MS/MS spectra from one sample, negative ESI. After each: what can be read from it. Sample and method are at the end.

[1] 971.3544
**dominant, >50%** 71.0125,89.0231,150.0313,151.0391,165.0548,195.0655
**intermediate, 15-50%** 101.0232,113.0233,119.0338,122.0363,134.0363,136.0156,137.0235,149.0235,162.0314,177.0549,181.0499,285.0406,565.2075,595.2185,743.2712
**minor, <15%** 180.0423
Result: Low-mass fragments fit 150.0313 C6H4N3O2-, 122.0363 C5H4N3O-. No confident formula. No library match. Collision energy 27.5.

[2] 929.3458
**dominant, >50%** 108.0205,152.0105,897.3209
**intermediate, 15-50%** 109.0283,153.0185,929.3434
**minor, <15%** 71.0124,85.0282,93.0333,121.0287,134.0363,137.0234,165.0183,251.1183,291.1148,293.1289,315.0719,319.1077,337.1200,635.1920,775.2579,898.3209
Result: Mass differences fit CH4O to 897.3209. Low-mass fragments fit 108.0205 C4H2N3O-. No confident formula. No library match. Collision energy 27.5.

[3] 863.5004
**dominant, >50%** 209.1175 [C12H17O3-],255.2324 [C16H31O2-]
**intermediate, 15-50%** 71.0125,397.1345 [C15H25O12-]
**minor, <15%** 83.0489,85.0282,87.0075,89.0231,97.0281,101.0232,113.0232,119.0338,125.0232,161.0447,163.1120,179.0552,210.1210,227.1281 [C12H19O4-],235.0818 [C9H15O7-],256.2358,379.1241 [C15H23O11-],415.1454 [C15H27O13-]
Result: Ion formula probably C43H75O17-. Estimated probability 0.62. Collision energy 27.5.

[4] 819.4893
**dominant, >50%** 289.1806 [C18H25O3-],293.2118 [C18H29O3-]
**intermediate, 15-50%** 253.0924 [C9H17O8-]
**minor, <15%** 59.0124,61.9870,71.0124,89.0230,101.0231,109.0646,111.0438,195.1382,223.1332 [C13H19O3-],235.0809,245.1906 [C17H25O-],275.2013 [C18H27O2-],290.1841,294.2152,307.1915 [C18H27O4-],525.2693
Result: Ion formula probably C45H71O13-. Estimated probability 0.58. Collision energy 27.5.

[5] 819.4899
**dominant, >50%** 289.1808 [C18H25O3-],293.2120 [C18H29O3-],307.1913 [C18H27O4-]
**intermediate, 15-50%** 61.9870,253.0924 [C9H17O8-]
**minor, <15%** 59.0125,71.0125,101.0232,125.0961,163.1120,185.1175 [C10H17O3-],191.1434 [C13H19O-],195.1383 [C12H19O2-],209.1175 [C12H17O3-],223.1332 [C13H19O3-],237.1127 [C13H17O4-],245.1907 [C17H25O-],275.2014 [C18H27O2-],291.1964 [C18H27O3-],294.2157,308.1945,309.2065 [C18H29O4-]
Result: Ion formula probably C45H71O13-. Estimated probability 0.58. Collision energy 27.5.

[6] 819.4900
**dominant, >50%** 293.2120 [C18H29O3-]
**intermediate, 15-50%** 209.1174,253.0922 [C9H17O8-],277.2171 [C18H29O2-],289.1807 [C18H25O3-],307.1912 [C18H27O4-]
**minor, <15%** 59.0124,71.0125,97.0647,101.0231,165.1275,195.1384 [C12H19O2-],223.1333 [C13H19O3-],227.1280,245.1910 [C17H25O-],263.2013 [C17H27O2-],275.2008,291.1961 [C18H27O3-],294.2150,323.1869 [C18H27O5-],445.2075 [C21H33O10-],543.2828 [C27H43O11-]
Result: Ion formula probably C45H71O13-. Estimated probability 0.63. Collision energy 27.5.

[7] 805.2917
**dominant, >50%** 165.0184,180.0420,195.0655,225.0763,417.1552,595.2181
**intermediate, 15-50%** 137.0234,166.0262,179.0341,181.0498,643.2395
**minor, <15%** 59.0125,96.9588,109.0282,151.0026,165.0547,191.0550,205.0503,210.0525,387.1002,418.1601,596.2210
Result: Mass differences fit C6H10O5 to 643.2395. Low-mass fragments fit 166.0262 C6H4N3O3-. No confident formula. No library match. Collision energy 27.5.

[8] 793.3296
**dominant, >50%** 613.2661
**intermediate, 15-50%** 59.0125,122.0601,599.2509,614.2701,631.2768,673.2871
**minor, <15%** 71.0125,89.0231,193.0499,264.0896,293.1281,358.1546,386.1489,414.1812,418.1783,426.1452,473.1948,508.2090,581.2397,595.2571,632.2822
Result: Mass differences fit C6H10O5 to 631.2768, C6H12O6 to 613.2661. No confident formula. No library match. Collision energy 27.5.

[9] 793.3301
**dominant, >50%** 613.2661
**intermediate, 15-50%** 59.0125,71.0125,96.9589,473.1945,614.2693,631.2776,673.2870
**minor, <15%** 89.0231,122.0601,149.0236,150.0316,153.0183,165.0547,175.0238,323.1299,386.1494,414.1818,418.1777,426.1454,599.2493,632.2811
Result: Mass differences fit C6H10O5 to 631.2776, C6H12O6 to 613.2661. Low-mass fragments fit 150.0316 C6H4N3O2-. No confident formula. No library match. Collision energy 27.5.

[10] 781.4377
**dominant, >50%** 225.1126 [C12H17O4-],277.2169 [C18H29O2-]
**intermediate, 15-50%** 59.0125,181.1226 [C11H17O2-],207.1019 [C12H15O3-],461.2024 [C21H33O11-],721.4159 [C39H61O12- loss of C2H4O2]
**minor, <15%** 71.0125,80.9639,97.0282,99.0075,101.0229,125.0959,142.0263,163.1119,226.1159,243.1233 [C12H19O5-],253.0927,278.2203,443.1911,462.2062,722.4211
Result: Ion formula probably C41H65O14-. Estimated probability 0.58. Collision energy 27.5.

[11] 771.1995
**dominant, >50%** 300.0273 [C15H8O7-•],301.0350 [C15H9O7-],609.1451 [C27H29O16-]
**intermediate, 15-50%** 151.0028,255.0295,271.0246
**minor, <15%** 59.0124,107.0127,109.0283,121.0288 [C7H5O2-],137.0598,163.0026,169.0135 [C7H5O5-],178.9979,191.0548,243.0297 [C13H7O5-],272.0278,299.0188,302.0380,463.0868,610.1484,771.2057 [precursor]
Result: [M-H]- of C33H40O21; a weak lead is CC1OC(OCC2OC(Oc3c(-c4ccc(O)c(O)c4)oc4cc(O)cc(O)c4c3=O)C(O)C(O)C2OC2OC(CO)C(O)C(O)C2O)C(O)C(O)C1O or something close to it. Class: Flavonoids. Estimated probability 0.52. Collision energy 27.5.

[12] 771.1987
**dominant, >50%** 271.0247,299.0195,301.0349 [C15H9O7-],771.1990 [precursor]
**intermediate, 15-50%** 300.0265,609.1456 [C27H29O16-]
**minor, <15%** 69.9907,69.9948,85.0283,134.0368,151.0028,178.9978,191.0555,199.0394 [C12H7O3-],215.0335,227.0345,243.0296 [C13H7O5-],255.0287,272.0281,462.0785,463.0887 [C21H19O12-],610.1495
Result: [M-H]- of C33H40O21; a weak lead is Quercetin 3-galactoside-7-neohesperidoside, CC1OC(OC2C(Oc3cc(O)c4c(=O)c(OC5OC(CO)C(O)C(O)C5O)c(-c5ccc(O)c(O)c5)oc4c3)OC(CO)C(O)C2O)C(O)C(O)C1O or something close to it. Class: Flavonoids. Estimated probability 0.53. Collision energy 27.5.
Candidates for C33H40O21 [M-H]-, with the chance of each: CC1OC(Oc2c(-c3ccc(O)c(O)c3)oc3cc(OC4OC(CO)C(O)C(O)C4O)cc(O)c3c2=O)C(OC2OC(CO)C(O)C(O)C2O)C(O)C1O 0.20; CC1OC(OC2C(Oc3c(-c4ccc(O)c(O)c4)oc4cc(OC5OC(CO)C(O)C(O)C5O)cc(O)c4c3=O)OC(CO)C(O)C2O)C(O)C(O)C1O 0.15; Quercetin 3-galactoside-7-neohesperidoside, CC1OC(OC2C(Oc3cc(O)c4c(=O)c(OC5OC(CO)C(O)C(O)C5O)c(-c5ccc(O)c(O)c5)oc4c3)OC(CO)C(O)C2O)C(O)C(O)C1O 0.13; quercetin 3-rutinoside-7-galactoside, CC1OC(OCC2OC(Oc3c(-c4ccc(O)c(O)c4)oc4cc(OC5OC(CO)C(O)C(O)C5O)cc(O)c4c3=O)C(O)C(O)C2O)C(O)C(O)C1O 0.12; other 0.40

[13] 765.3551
**dominant, >50%** 59.0125,71.0125,209.1177 [C12H17O3-],307.1915 [C18H27O4-],397.1346 [C15H25O12-]
**intermediate, 15-50%** 89.0231,101.0232,113.0233,165.1276,181.1227 [C11H17O2-],227.1283 [C12H19O4-],263.2020 [C17H27O2-],289.1805 [C18H25O3-],415.1457 [C15H27O13-],607.2603 [C27H43O15-],705.3362 [C33H53O16- loss of C2H4O2]
**minor, <15%** 87.0075,125.0235,151.1122 [C10H15O-],211.1333 [C12H19O3-],235.0818 [C9H15O7-],245.1914 [C17H25O-]
Result: Ion formula probably C35H57O18-. Estimated probability 0.63. Collision energy 27.5.

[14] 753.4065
**dominant, >50%** 207.1021 [C12H15O3-],209.1177 [C12H17O3-],225.1127 [C12H17O4-],309.2070 [C18H29O4-]
**intermediate, 15-50%** 163.1119,181.1227 [C11H17O2-],197.1177 [C11H17O3-],211.1336 [C12H19O3-],227.1284 [C12H19O4-],243.1234 [C12H19O5-],253.0925 [C9H17O8-],289.1810 [C18H25O3-],291.1966 [C18H27O3-],307.1910 [C18H27O4-],461.2029 [C21H33O11-],753.4058 [precursor]
**minor, <15%** 59.0125,71.0125,97.0282,99.0076,101.0233,171.1018 [C9H15O3-]
Result: Ion formula probably C39H61O14-. Estimated probability 0.77. Collision energy 27.5.

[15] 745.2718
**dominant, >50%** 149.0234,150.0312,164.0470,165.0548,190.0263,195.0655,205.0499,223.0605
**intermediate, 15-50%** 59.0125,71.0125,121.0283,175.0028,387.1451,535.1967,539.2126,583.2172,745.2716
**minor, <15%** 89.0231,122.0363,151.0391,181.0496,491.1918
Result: Low-mass fragments fit 150.0312 C6H4N3O2-, 122.0363 C5H4N3O-. No confident formula. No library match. Collision energy 27.5.

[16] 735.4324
**dominant, >50%** 223.1334 [C13H19O3-],293.2121 [C18H29O3-]
**intermediate, 15-50%** 195.1384 [C12H19O2-],253.0925 [C9H17O8-]
**minor, <15%** 59.0125,69.0333,71.0125,89.0231,101.0231,113.0231,167.1068,179.1433,205.1226,224.1367,235.0820,275.2017 [C18H27O2-],294.2155,459.2233 [C22H35O10-]
Result: Ion formula probably C40H63O12-. Estimated probability 0.51. Collision energy 27.5.

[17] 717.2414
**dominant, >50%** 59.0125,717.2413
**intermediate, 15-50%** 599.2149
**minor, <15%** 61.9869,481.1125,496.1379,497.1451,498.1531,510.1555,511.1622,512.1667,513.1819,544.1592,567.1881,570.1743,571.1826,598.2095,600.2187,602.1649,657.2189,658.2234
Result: Tentative formulas, best first: C36H37N4O12- (93% of fragment height). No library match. Collision energy 27.5.

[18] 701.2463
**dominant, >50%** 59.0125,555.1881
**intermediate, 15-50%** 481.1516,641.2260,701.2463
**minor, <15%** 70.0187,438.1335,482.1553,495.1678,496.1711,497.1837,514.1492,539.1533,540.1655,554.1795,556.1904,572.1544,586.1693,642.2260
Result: Mass differences fit C2H4O2 to 641.2260, C6H10O4 to 555.1881. Tentative formulas, best first: C33H38FN4O12- (94% of fragment height). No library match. Collision energy 27.5.

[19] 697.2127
**dominant, >50%** 285.0401 [C15H9O6-]
**intermediate, 15-50%** 284.0325 [C15H8O6-•],447.0923 [C21H19O11-],697.2137 [precursor]
**minor, <15%** 59.0125,61.9870,71.0124,85.0282,109.0288 [C6H5O2-],113.0234,133.0282,134.0365,149.0234,151.0028,160.0156,175.0388,177.0186 [C9H5O4-],193.0499 [C10H9O4-],205.0500,286.0439,635.2147,637.1904
Result: Ion formula probably C35H37O15-. Estimated probability 0.63. Collision energy 27.5.

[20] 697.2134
**dominant, >50%** 285.0405 [C15H9O6-]
**intermediate, 15-50%** 284.0327 [C15H8O6-•],447.0930 [C21H19O11-],697.2130 [precursor]
**minor, <15%** 59.0125,61.9870,71.0126,133.0285,134.0365,149.0233,151.0029,160.0158,175.0391,193.0497,199.0393,286.0441,635.2123,637.1921 [C33H33O13- loss of C2H4O2],679.2054
Result: Ion formula probably C35H37O15-. Estimated probability 0.63. Collision energy 27.5.

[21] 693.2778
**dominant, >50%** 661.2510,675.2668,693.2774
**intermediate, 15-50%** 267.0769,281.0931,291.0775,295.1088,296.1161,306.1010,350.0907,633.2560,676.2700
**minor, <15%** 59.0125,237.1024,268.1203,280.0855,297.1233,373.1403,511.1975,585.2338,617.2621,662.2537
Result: Mass differences fit H2O to 675.2668, CH4O to 661.2510, C2H4O2 to 633.2560. No confident formula. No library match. Collision energy 27.5.

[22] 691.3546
**dominant, >50%** 293.2122 [C18H29O3-]
**intermediate, 15-50%** 59.0125,397.1349 [C15H25O12-],415.1457 [C15H27O13-]
**minor, <15%** 71.0125,73.0283,85.0283,87.0076,89.0231,97.0284,101.0232,113.0234,119.0340,125.0236,179.0555,195.1384 [C12H19O2-],211.1337 [C12H19O3-],223.1333 [C13H19O3-],235.0820,275.2012 [C18H27O2-],294.2157,416.1488
Result: Ion formula probably C33H55O15-. Estimated probability 0.80. Collision energy 27.5.

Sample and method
Source given for the study: Wisteria sinensis
Acquired on: Q Exactive
Project: Reference metabolome of Wisteria sinensis, several tissues, redundant spectra removed
